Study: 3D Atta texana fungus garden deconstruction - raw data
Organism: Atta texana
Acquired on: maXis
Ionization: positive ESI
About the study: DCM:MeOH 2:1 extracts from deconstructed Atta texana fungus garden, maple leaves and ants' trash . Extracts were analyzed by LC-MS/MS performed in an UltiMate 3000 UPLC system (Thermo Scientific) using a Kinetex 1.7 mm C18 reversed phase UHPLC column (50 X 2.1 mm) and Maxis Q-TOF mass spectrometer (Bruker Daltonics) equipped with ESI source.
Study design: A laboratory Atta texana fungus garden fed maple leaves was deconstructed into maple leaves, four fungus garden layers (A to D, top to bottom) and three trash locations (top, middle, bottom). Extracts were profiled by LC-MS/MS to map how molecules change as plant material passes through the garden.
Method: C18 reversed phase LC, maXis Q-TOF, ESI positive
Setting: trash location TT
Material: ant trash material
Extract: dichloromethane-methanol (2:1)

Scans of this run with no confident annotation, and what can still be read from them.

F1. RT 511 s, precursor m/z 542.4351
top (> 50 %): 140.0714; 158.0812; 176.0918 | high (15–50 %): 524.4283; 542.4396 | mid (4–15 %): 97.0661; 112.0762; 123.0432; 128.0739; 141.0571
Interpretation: Fragments with one fitting formula: 158.0812 C7H12NO3+, 112.0762 C6H10NO+. Formula: undetermined. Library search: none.

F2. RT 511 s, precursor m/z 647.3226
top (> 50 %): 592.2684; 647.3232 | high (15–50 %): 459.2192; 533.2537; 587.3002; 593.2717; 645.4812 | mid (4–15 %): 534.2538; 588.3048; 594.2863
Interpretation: Precursor loses C2H4O2 to 587.3002. Formula: undetermined. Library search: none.

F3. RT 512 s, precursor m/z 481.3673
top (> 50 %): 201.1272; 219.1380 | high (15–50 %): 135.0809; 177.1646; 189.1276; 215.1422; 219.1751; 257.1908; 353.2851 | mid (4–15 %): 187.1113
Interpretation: Ion formula probably C32H49O3+. Confidence 0.82.
Peak formulas, by exact mass: 353.2851 = C25H37O+ (C7H12O2 lost); 257.1908 = C18H25O+; 219.1751 = C15H23O+; 219.1380 = C14H19O2+; 215.1422 = C15H19O+; 201.1272 = C14H17O+; 189.1276 = C13H17O+; 187.1113 = C13H15O+; 135.0809 = C9H11O+

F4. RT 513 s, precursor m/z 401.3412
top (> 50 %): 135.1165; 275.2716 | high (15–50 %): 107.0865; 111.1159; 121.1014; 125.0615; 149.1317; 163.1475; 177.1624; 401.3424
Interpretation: C27H45O2+; most likely C27H44O2 as [M+H]+. No structure assigned. Confidence 0.78.
Peak formulas, by exact mass: 401.3424 = C27H45O2+ precursor; 275.2716 = C20H35+ (C7H10O2 lost); 163.1475 = C12H19+; 149.1317 = C11H17+; 135.1165 = C10H15+; 121.1014 = C9H13+; 111.1159 = C8H15+

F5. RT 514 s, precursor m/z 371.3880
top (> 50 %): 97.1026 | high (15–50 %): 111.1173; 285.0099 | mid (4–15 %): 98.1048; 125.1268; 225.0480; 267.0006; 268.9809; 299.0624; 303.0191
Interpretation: Ion formula probably C24H51O2+.

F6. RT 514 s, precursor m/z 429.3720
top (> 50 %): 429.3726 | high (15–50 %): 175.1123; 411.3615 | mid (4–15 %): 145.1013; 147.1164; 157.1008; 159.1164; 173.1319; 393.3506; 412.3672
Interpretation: [M+H]+ of C29H48O2; a weak lead is CCC(CCC(C)C1CCC2C3C(=O)C=C4CC(O)CCC4(C)C3CCC12C)C(C)C or something close to it. Likely class: Steroids and steroid derivatives. Confidence 0.50.
Peak formulas, by exact mass: 429.3726 = C29H49O2+ precursor; 411.3615 = C29H47O+ (H2O lost); 393.3506 = C29H45+ (2 H2O lost); 175.1123 = C12H15O+; 173.1319 = C13H17+; 159.1164 = C12H15+; 157.1008 = C12H13+; 147.1164 = C11H15+; 145.1013 = C11H13+
Ranked candidates for C29H48O2 [M+H]+: 24% CCC(CCC(C)C1CCC2C3C(=O)C=C4CC(O)CCC4(C)C3CCC12C)C(C)C; 10% 6alpha-hydroxystigmast-4-en-3-one, CCC(CCC(C)C1CCC2C3CC(O)C4=CC(=O)CCC4(C)C3CCC12C)C(C)C; 5% CCC(CCC(C)C1CCC2C3C(C=O)=C4CC(O)CCC4(C)C3CCC12C)C(C)C; 61% something else

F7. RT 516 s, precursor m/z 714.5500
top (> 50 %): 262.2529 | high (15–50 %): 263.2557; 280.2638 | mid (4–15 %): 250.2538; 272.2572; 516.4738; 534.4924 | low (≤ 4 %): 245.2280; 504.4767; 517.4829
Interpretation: Tentatively the lipid HexCer 34:2;O3 (C40H75NO9, [M+H]+). Confidence 0.51.
Peak formulas, by exact mass: 280.2638 = C18H34NO+; 272.2572 = C16H34NO2+; 262.2529 = C18H32N+; 250.2538 = C17H32N+

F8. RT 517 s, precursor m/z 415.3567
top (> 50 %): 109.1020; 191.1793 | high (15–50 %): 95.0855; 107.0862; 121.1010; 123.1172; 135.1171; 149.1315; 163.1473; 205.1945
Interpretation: C28H47O2+; most likely C28H46O2 as [M+H]+. No structure assigned. Confidence 0.80.
Peak formulas, by exact mass: 205.1945 = C15H25+; 191.1793 = C14H23+; 163.1473 = C12H19+; 149.1315 = C11H17+; 135.1171 = C10H15+; 123.1172 = C9H15+; 121.1010 = C9H13+; 109.1020 = C8H13+; 107.0862 = C8H11+; 95.0855 = C7H11+

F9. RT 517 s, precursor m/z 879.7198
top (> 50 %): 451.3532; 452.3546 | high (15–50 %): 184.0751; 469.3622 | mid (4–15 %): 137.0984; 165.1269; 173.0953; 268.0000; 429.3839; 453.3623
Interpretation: Ion formula probably C58H96NaO4+. This scan alone may not settle the call.

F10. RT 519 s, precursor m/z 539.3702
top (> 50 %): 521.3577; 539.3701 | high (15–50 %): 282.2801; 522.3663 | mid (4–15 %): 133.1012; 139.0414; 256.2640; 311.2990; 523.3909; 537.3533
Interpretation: Fragments with one fitting formula: 133.1012 C10H13+. Formula: undetermined. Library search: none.

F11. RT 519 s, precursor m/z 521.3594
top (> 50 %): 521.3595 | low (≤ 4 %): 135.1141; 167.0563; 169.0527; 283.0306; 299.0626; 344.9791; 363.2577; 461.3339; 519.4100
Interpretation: Ion formula probably C32H50NaO4+.

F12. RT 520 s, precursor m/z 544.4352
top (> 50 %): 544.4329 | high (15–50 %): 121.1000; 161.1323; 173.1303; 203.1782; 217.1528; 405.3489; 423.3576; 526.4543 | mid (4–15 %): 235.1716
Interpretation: Ion formula probably C34H58NO4+.

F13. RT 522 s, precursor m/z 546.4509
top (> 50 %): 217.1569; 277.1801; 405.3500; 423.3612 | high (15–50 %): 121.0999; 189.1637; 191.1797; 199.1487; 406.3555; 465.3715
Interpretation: C34H60NO4+; most likely C34H56O4 as [M+NH4]+. No structure assigned.

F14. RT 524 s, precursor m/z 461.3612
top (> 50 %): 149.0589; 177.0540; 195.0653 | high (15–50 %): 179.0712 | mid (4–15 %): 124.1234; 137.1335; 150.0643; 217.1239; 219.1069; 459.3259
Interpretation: Ion formula probably C29H49O4+. This scan alone may not settle the call. Confidence 0.85.
Peak formulas, by exact mass: 195.0653 = C10H11O4+; 177.0540 = C10H9O3+; 149.0589 = C9H9O2+
Ranked candidates for C29H48O4 [M+H]+: 17% Lexacalcitol, C=C1C(=CC=C2CCCC3(C)C2CCC3C(C)OCCCC(O)(CC)CC)CC(O)CC1O; 8% Cc1c(C)c2c(c(C(=O)O)c1O)CCC(C)(CCCC(C)CCCC(C)CCCC(C)C)O2; 3% COC1=C(OC)C(=O)C(CC=C(C)CCCC(C)CCCC(C)CCCC(C)C)=C(C)C1=O; 3% Cc1cc(OCC(=O)O)cc2c1OC(C)(CCCC(C)CCCC(C)CCCC(C)C)CC2; 69% something else

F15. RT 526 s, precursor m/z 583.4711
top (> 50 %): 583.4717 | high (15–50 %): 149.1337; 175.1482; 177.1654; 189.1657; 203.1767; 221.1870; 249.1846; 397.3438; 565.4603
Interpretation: Precursor loses H2O to 565.4603. Formula: undetermined. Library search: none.
